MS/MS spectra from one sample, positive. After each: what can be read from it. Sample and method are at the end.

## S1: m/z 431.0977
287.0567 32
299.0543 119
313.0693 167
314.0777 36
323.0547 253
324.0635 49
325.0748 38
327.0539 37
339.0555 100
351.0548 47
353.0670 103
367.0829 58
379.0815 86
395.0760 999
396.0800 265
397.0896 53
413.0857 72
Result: Tentative composition C21H19O10+. Estimated probability 0.81. Elutes at 200 s.
Assigned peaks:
299.0543: C16H11O6+
323.0547: C18H11O6+
353.0670: C19H13O7+ (loss of C2H6O3)
395.0760: C21H15O8+ (loss of 2 H2O)
413.0857: C21H17O9+ (loss of H2O)

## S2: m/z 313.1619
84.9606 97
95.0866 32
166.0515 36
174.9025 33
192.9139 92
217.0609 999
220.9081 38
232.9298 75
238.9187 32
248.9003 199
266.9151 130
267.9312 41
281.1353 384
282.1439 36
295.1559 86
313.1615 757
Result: Tentative composition C14H26NaO6+. A better scan would help confirm this. Some main peaks are unassigned, so the spectrum may be mixed. Elutes at 200 s.

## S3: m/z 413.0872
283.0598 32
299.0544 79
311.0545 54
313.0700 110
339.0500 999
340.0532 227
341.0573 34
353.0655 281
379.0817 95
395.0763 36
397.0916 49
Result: Tentative composition C21H17O9+. May be an in-source fragment. Estimated probability 0.83. Elutes at 203 s.
Assigned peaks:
299.0544: C16H11O6+
311.0545: C17H11O6+
313.0700: C17H13O6+
339.0500: C18H11O7+ (loss of C3H6O2)
353.0655: C19H13O7+ (loss of C2H4O2)

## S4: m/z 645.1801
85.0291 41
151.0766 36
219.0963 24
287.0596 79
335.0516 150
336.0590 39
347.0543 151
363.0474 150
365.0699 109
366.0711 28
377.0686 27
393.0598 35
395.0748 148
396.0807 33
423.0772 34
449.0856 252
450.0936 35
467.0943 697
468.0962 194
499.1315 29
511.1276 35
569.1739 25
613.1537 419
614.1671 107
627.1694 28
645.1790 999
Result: Tentative composition C29H34NaO15+. Estimated probability 0.51. Elutes at 206 s.
Assigned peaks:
85.0291: C4H5O2+
335.0516: C17H12NaO6+
347.0543: C20H11O6+
363.0474: C18H12NaO7+
365.0699: C11H18NaO12+
393.0598: C19H14NaO8+
395.0748: C19H16NaO8+
423.0772: C15H19O14+
449.0856: C22H18NaO9+
467.0943: C22H20NaO10+
613.1537: C28H30NaO14+ (loss of CH4O)
645.1790: C29H34NaO15+ precursor

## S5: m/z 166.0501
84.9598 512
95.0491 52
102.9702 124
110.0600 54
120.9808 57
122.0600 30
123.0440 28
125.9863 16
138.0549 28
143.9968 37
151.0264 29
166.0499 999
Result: Reads as calcium adduct ion (CaC2H12N3O3+). Estimated probability 0.59. Elutes at 206 s.

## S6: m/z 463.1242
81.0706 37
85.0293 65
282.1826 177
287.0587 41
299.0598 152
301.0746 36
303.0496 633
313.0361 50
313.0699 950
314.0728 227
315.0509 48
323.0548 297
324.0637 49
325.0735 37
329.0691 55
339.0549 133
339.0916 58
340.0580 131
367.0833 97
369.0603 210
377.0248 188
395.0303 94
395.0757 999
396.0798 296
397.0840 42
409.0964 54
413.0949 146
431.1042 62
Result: Tentative composition C22H23O11+. Estimated probability 0.57. Elutes at 200 s.
Assigned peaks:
85.0293: C4H5O2+
303.0496: C15H11O7+
313.0699: C17H13O6+
315.0509: C16H11O7+
340.0580: C18H12O7+•
369.0603: C19H13O8+ (loss of C3H10O3)
395.0757: C21H15O8+ (loss of CH8O3)

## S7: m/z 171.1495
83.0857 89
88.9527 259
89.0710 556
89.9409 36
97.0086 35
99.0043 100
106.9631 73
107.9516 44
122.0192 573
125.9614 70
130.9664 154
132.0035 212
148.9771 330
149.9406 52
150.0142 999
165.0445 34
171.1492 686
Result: Tentative composition C9H19N2O+. The call may need more than this one scan. Some main peaks are unassigned, so the spectrum may be mixed. Elutes at 203 s.

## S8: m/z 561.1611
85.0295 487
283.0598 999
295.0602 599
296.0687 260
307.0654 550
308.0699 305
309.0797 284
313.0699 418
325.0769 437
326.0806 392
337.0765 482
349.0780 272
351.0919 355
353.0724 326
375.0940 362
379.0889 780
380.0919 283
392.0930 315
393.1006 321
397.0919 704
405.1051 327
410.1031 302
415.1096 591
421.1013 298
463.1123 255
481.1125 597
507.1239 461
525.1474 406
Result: Tentatively cassiaoccidentalin A, CC1OC(c2c(O)cc3oc(-c4ccc(O)cc4)cc(=O)c3c2O)C(OC2OC(C)C(O)C(O)C2O)C(=O)C1O or a related isomer (C27H28O13, [M+H]+). Elutes at 200 s.

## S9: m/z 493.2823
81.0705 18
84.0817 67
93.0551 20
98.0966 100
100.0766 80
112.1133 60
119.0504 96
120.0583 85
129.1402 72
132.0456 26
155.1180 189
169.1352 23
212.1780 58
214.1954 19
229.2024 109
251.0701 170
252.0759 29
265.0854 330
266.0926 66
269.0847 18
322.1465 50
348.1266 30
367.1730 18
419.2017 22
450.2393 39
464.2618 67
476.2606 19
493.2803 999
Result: Tentatively O=C1C2c3cc(ccc3OC2c2ccc(O)cc2)C2CC(O)=NCCCN1CCCCNCCCN2 or a related isomer (C28H36N4O4, [M+H]+). Likely class: 2-arylbenzofuran flavonoids. Estimated probability 0.52. Elutes at 202 s.
Assigned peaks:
81.0705: C6H9+
84.0817: C5H10N+
93.0551: C3H9O3+
98.0966: C6H12N+
100.0766: C5H10NO+
155.1180: C8H15N2O+
229.2024: C11H25N4O+
251.0701: C16H11O3+
265.0854: C17H13O3+
266.0926: C15H12N3O2+
450.2393: C26H32N3O4+ (loss of C2H5N)
493.2803: C28H37N4O4+ precursor
Chance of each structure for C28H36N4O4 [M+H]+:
0.35 O=C1C2c3cc(ccc3OC2c2ccc(O)cc2)C2CC(O)=NCCCN1CCCCNCCCN2
0.12 O=C1CC2NCCCNCCCCN(CCCN1)C(=O)C=Cc1ccc(O)c(c1)Oc1ccc2cc1
0.11 O=C1CC2NCCCNCCCCN(CCCN1)C(=O)C1c3c(cccc32)OC1c1ccc(O)cc1
0.06 O=C1CC2NCCCCNCCCN(CCCN1)C(=O)C1c3cc2ccc3OC1c1ccc(O)cc1
0.36 not listed

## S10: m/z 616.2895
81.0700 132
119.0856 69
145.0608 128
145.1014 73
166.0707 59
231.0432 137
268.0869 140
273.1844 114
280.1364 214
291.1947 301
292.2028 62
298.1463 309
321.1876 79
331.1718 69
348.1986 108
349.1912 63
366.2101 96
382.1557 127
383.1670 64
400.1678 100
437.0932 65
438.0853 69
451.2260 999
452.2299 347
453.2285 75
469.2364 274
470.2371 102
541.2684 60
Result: Tentative composition C28H46N3O10S+. This ion alone may not settle the call. Estimated probability 0.67. Elutes at 203 s.
Assigned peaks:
81.0700: C6H9+
119.0856: C9H11+
145.0608: C5H9N2O3+
145.1014: C11H13+
166.0707: C5H12NO5+
268.0869: C18H10N3+
273.1844: C18H25O2+
280.1364: C15H22NO2S+
291.1947: C18H27O3+
292.2028: C16H26N3O2+
321.1876: C19H29O2S+
348.1986: C20H30NO2S+
366.2101: C20H32NO3S+
382.1557: C18H26N2O5S+•
383.1670: C14H27N2O10+
400.1678: C18H28N2O6S+•
451.2260: C23H35N2O5S+
469.2364: C23H37N2O6S+

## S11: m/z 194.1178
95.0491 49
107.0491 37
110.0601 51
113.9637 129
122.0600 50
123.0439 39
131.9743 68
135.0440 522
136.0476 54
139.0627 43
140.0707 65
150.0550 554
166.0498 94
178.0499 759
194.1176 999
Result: Ion C11H16NO2+, likely [M+H]+ of C11H15NO2; structure open. Estimated probability 0.72. Elutes at 209 s.
Assigned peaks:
95.0491: C6H7O+ (loss of C5H9NO)
107.0491: C7H7O+ (loss of C4H9NO)
110.0601: C6H8NO+ (loss of C5H8O)
122.0600: C7H8NO+ (loss of C4H8O)
123.0439: C7H7O2+ (loss of C4H9N)
135.0440: C8H7O2+ (loss of C3H9N)
140.0707: C7H10NO2+ (loss of C4H6)
150.0550: C8H8NO2+ (loss of C3H8)
194.1176: C11H16NO2+ precursor

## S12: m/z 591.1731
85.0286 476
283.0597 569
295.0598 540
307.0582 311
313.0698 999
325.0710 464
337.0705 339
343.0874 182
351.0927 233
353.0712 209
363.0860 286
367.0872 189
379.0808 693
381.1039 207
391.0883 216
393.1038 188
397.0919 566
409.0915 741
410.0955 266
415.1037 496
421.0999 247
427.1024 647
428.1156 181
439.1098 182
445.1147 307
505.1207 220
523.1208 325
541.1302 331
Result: Tentative composition C28H31O14+. Estimated probability 0.71. Elutes at 207 s.
Assigned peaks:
85.0286: C4H5O2+
283.0597: C16H11O5+
295.0598: C17H11O5+
313.0698: C17H13O6+
325.0710: C18H13O6+
337.0705: C19H13O6+
343.0874: C11H19O12+
351.0927: C13H19O11+
353.0712: C12H17O12+
363.0860: C21H15O6+
367.0872: C13H19O12+
379.0808: C21H15O7+
381.1039: C14H21O12+
391.0883: C15H19O12+
393.1038: C15H21O12+
397.0919: C21H17O8+
409.0915: C22H17O8+
415.1037: C21H19O9+
427.1024: C22H19O9+
428.1156: C15H24O14+•
439.1098: C16H23O14+
445.1147: C22H21O10+

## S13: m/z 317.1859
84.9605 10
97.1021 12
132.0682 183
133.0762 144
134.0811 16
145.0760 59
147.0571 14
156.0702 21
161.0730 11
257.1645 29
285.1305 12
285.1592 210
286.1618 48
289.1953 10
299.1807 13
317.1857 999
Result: Ion C18H25N2O3+, likely [M+H]+ of C18H24N2O3; structure open. Estimated probability 0.75. Elutes at 207 s.
Assigned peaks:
97.1021: C7H13+
132.0682: C8H8N2+•
133.0762: C8H9N2+
145.0760: C9H9N2+
257.1645: C16H21N2O+ (loss of C2H4O2)
285.1592: C17H21N2O2+ (loss of CH4O)
317.1857: C18H25N2O3+ precursor
Chance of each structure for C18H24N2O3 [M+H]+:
0.46 Amquinate, CCCc1cc2c(O)c(C(=O)OC)cnc2cc1N(CC)CC
0.54 not listed

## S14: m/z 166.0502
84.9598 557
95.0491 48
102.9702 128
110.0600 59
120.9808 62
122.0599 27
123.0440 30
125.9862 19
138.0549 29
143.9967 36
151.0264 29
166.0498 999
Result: Reads as calcium adduct ion (CaC2H12N3O3+). Estimated probability 0.59. Elutes at 199 s.

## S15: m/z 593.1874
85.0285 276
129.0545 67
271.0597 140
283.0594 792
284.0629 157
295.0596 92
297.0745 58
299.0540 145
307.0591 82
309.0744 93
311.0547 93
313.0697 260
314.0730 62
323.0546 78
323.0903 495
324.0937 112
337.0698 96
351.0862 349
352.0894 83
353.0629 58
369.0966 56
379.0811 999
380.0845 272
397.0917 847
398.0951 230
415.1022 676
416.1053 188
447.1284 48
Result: Ion C28H33O14+, likely [M+H]+ of C28H32O14; structure open. Estimated probability 0.98. Elutes at 203 s.
Assigned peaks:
85.0285: C4H5O2+
129.0545: C6H9O3+
271.0597: C15H11O5+
283.0594: C16H11O5+
295.0596: C17H11O5+
299.0540: C16H11O6+
307.0591: C18H11O5+
311.0547: C17H11O6+
313.0697: C17H13O6+
323.0546: C18H11O6+
337.0698: C19H13O6+
351.0862: C20H15O6+
369.0966: C20H17O7+
397.0917: C21H17O8+
415.1022: C21H19O9+
447.1284: C22H23O10+

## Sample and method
Source: Zea mays with Bacillus subtilis
Mass spectrometer: Q-Exactive
Study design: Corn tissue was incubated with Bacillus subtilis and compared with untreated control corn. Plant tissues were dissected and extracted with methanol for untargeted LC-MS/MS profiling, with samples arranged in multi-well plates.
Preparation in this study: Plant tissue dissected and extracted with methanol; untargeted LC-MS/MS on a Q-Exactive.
Run details: material: corn plant tissue; treatment: Bacillus subtilis inoculation; extract: methanol
Dataset: Corn-Bacillus Interaction V
